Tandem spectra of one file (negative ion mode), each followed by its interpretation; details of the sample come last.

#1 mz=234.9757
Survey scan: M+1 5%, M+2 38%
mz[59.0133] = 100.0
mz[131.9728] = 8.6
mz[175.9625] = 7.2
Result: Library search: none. Ranked ion formulas (unconfirmed): C6H4ClN2O6-, score 0.26. By mass alone: 59.0133 C2H3O2-. Retention 2439 s.

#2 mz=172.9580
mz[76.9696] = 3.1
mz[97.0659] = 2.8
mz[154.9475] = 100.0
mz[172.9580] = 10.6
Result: Reads as inorganic or metal-containing ion. Confidence 0.80. Retention 2444 s.

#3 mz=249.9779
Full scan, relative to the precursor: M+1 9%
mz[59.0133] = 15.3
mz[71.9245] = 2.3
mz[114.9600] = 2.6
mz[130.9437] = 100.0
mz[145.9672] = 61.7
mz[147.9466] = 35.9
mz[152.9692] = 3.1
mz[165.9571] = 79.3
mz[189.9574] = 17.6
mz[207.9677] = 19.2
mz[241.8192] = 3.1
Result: Reads as inorganic or metal-containing ion. Confidence 0.80. Retention 2450 s.

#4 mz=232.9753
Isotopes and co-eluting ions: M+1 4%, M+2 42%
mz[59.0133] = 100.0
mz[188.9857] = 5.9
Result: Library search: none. Ranked ion formulas (unconfirmed): C7H5O7S-, score 0.50. If right, neutral C7H6O7S, [M-H]-. By mass alone: 59.0133 C2H3O2-. Retention 2451 s.

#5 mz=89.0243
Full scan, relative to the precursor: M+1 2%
mz[59.0133] = 43.8 <C2H3O2->
mz[60.8915] = 1.6
mz[60.9926] = 25.1 <CHO3->
mz[89.0243] = 100.0 <C3H5O3- (precursor)>
Result: Ion C3H5O3-, likely [M-H]- of C3H6O3; structure open. A better scan would help confirm this. Confidence 0.83. Retention 2452 s.
Chance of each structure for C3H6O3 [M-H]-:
  0.44 3-hydroxypropionic acid, O=C(O)CCO
  0.12 Dihydroxyacetone, O=C(CO)CO
  0.03 oxetane-2,2-diol, OC1(O)CCO1
  0.41 not listed

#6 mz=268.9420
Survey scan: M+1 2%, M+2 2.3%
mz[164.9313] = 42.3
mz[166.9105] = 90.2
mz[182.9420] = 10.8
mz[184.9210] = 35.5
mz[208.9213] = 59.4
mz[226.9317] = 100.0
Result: Reads as inorganic or metal-containing ion. Confidence 0.80. Retention 2455 s.

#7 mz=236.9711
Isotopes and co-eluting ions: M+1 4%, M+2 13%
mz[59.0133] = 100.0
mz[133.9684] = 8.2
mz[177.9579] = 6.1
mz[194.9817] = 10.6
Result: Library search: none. Ranked ion formulas (unconfirmed): C6H5O8S-, score 0.76. If right, neutral C6H6O8S, [M-H]-. By mass alone: 59.0133 C2H3O2-. Retention 2465 s.

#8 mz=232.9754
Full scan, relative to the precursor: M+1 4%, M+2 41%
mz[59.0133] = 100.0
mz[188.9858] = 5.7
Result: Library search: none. Ranked ion formulas (unconfirmed): C7H5O7S-, score 0.24. By mass alone: 59.0133 C2H3O2-. Retention 2474 s.

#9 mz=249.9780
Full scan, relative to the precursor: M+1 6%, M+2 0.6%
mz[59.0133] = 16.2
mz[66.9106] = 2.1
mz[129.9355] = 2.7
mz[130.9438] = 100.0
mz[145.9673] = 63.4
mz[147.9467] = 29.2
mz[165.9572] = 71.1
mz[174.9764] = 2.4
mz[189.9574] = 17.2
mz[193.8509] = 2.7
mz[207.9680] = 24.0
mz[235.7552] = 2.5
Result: Reads as inorganic or metal-containing ion. Confidence 0.80. Retention 2480 s.

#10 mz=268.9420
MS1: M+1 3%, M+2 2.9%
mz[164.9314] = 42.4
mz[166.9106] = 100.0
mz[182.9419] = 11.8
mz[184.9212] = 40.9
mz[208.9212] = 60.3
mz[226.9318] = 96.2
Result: Reads as inorganic or metal-containing ion. Confidence 0.80. Retention 2485 s.

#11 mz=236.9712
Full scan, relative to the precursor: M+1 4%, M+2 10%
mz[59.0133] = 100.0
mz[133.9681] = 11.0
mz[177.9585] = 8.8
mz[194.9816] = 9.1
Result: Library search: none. Ranked ion formulas (unconfirmed): C6H5O8S-, score 0.58. If right, neutral C6H6O8S, [M-H]-. By mass alone: 59.0133 C2H3O2-. Retention 2487 s.

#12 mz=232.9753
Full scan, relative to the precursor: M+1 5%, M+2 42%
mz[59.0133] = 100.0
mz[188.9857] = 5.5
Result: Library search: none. Ranked ion formulas (unconfirmed): C7H5O7S-, score 0.23. By mass alone: 59.0133 C2H3O2-. Retention 2497 s.

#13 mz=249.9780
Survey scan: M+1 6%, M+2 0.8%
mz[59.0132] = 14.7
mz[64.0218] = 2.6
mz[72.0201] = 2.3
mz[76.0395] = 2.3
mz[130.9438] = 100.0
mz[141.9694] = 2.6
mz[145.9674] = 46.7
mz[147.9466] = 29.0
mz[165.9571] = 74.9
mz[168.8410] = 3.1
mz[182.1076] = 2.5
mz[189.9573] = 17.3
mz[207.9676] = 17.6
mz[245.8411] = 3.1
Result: Reads as inorganic or metal-containing ion. Confidence 0.80. Retention 2503 s.

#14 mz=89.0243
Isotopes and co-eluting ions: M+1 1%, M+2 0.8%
mz[59.0133] = 58.7 <C2H3O2->
mz[60.9927] = 25.8 <CHO3->
mz[60.9940] = 3.2 <CHO3->
mz[69.0508] = 1.9
mz[89.0243] = 100.0 <C3H5O3- (precursor)>
Result: Ion C3H5O3-, likely [M-H]- of C3H6O3; structure open. Confidence 0.88. Retention 2505 s.
Chance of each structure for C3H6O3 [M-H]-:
  0.14 2-methyloxirane-2,3-diol, CC1(O)OC1O
  0.10 Methoxyacetic acid, COCC(=O)O
  0.09 Glyceraldehyde, O=CC(O)CO
  0.67 not listed

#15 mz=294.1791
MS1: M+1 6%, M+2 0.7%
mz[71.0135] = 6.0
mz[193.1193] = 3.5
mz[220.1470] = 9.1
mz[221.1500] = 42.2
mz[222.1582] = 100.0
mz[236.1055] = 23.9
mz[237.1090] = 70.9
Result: The ion is C17H25O4-. The selected precursor is its M+1 isotope peak. Retention 2510 s.

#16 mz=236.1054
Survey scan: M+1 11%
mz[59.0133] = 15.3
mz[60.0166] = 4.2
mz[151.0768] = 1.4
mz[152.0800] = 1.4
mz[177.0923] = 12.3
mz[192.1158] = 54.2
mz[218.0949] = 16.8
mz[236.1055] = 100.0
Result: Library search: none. Ranked ion formulas (unconfirmed): C9H19NO4P-, score 0.24. Neutral losses: H2O to 218.0949, CO2 to 192.1158. By mass alone: 59.0133 C2H3O2-. Retention 2510 s.

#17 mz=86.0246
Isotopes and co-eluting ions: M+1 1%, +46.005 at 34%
mz[57.9929] = 14.1 <CNO2->
mz[58.0293] = 3.9 <C2H4NO->
mz[65.9509] = 2.9
mz[80.9534] = 2.3
mz[86.0246] = 100.0 <C3H4NO2- (precursor)>
Result: Ion C3H4NO2-, likely [M-H]- of C3H5NO2; structure open. Confidence 0.86. Retention 2513 s.
Chance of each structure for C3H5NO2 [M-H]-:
  0.33 Dehydroalanine, C=C(N)C(=O)O
  0.05 4,5-dihydro-1,2-oxazol-3-ol, OC1=NOCC1
  0.62 not listed

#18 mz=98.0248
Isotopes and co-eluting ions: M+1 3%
mz[70.0295] = 0.6 <C3H4NO->
mz[80.0139] = 2.2 <C4H2NO->
mz[98.0248] = 100.0 <C4H4NO2- (precursor)>
Result: Ion C4H4NO2-, likely [M-H]- of C4H5NO2; structure open. A better scan would help confirm this. Confidence 0.83. Retention 2514 s.
Chance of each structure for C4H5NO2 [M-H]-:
  0.10 2-(ethynylamino)acetic acid, C#CNCC(=O)O
  0.09 3-hydroxy-1,3-dihydropyrrol-2-one, O=C1NC=CC1O (in silico)
  0.05 Dihydromaleimide, O=C1C=CC(O)N1
  0.76 not listed

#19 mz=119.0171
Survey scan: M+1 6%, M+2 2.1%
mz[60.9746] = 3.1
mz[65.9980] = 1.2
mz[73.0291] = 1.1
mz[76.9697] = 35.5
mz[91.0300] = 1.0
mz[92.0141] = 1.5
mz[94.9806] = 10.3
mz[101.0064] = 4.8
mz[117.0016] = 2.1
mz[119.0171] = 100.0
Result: Reads as inorganic or metal-containing ion. Confidence 0.80. Retention 2515 s.

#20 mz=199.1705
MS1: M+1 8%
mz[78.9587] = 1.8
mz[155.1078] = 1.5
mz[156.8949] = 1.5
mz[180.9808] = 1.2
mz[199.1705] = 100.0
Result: Ion C12H23O2-, likely [M-H]- of C12H24O2; structure open. Retention 2517 s.

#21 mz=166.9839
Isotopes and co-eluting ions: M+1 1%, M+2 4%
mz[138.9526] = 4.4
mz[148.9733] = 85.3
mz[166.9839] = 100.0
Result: Reads as iron adduct ion (FeC3H11O2S-). Confidence 0.82. Retention 2520 s.

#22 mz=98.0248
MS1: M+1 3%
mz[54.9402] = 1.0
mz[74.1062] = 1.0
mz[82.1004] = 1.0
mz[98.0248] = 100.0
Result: The ion is C4H4NO2-. Retention 2522 s.

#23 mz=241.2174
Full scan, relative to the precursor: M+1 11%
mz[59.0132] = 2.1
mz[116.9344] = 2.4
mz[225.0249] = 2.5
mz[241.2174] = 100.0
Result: Ion C15H29O2-, likely [M-H]- of C15H30O2; structure open. Retention 2523 s.

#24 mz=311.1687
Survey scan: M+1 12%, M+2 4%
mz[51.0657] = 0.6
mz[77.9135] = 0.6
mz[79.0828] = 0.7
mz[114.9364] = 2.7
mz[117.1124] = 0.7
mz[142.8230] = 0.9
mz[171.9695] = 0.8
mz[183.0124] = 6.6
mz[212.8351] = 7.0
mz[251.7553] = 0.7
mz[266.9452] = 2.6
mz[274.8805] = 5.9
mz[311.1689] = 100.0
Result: Ion C17H27O3S-, likely [M-H]- of C17H28O3S; structure open. Retention 2523 s.

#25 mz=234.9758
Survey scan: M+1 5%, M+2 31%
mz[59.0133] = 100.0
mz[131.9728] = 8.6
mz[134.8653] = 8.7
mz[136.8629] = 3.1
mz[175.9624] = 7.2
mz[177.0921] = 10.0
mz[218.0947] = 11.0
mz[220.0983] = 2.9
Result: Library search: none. Ranked ion formulas (unconfirmed): C6H4ClN2O6-, score 0.26. By mass alone: 59.0133 C2H3O2-. Retention 2525 s.

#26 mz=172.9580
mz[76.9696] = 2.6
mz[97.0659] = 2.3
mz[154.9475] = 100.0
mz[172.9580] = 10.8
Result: Reads as inorganic or metal-containing ion. Confidence 0.80. Retention 2527 s.

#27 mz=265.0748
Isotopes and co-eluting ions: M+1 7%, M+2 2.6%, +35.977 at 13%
mz[59.0133] = 100.0 <C2H3O2->
mz[85.0293] = 5.3 <C4H5O2->
mz[96.9601] = 7.8 <HO4S->
mz[101.0294] = 2.1
mz[132.1515] = 2.1
mz[135.9095] = 2.3
mz[255.0068] = 2.1
Result: Best ion formula, uncertain: C10H17O6S-. A better scan would help confirm this. Confidence 0.79. Retention 2528 s.

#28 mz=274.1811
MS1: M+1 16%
mz[149.9448] = 3.2
mz[217.1109] = 100.0 <C13H15NO2-•>
mz[218.1191] = 3.2
mz[274.1813] = 81.0 <C17H24NO2- (precursor)>
Result: Best ion formula, uncertain: C17H24NO2-. Confidence 0.76. Retention 2531 s.
Chance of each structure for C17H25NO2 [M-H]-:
  0.12 N-(3,5-ditert-butyl-4-hydroxyphenyl)prop-2-enamide, C=CC(=O)Nc1cc(C(C)(C)C)c(O)c(C(C)(C)C)c1
  0.05 N-(4-butoxyphenyl)cyclohexanecarboxamide, CCCCOc1ccc(NC(=O)C2CCCCC2)cc1
  0.04 3-butyl-3-(3-hydroxyphenyl)-1-methylazepan-2-one, CCCCC1(c2cccc(O)c2)CCCCN(C)C1=O
  0.79 not listed

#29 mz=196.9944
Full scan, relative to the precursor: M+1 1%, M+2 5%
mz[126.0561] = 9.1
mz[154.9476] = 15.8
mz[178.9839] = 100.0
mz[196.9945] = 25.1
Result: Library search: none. Ranked ion formulas (unconfirmed): C7H8Cl2FO-, score 0.65; C5H9O4S2-, score 0.35. If right, neutral C7H9Cl2FO, [M-H]-. If C7H8Cl2FO-: main product ions: 178.9839 C7H6Cl2F-, 154.9476 C4H2Cl2FO-. Neutral losses: H2O to 178.9839, C3H6 to 154.9476. Retention 2538 s.

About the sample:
Source: Mus musculus
MS platform: Thermo Exactive Plus Orbitrap
Sample: treatment: LPS; time: 9 h; method: HILIC, negative mode; material: bone marrow-derived macrophages; genotype: wild type; chromatography: HILIC; XBridge BEH Amide (150 x 2.1mm, 2.5um)
Project: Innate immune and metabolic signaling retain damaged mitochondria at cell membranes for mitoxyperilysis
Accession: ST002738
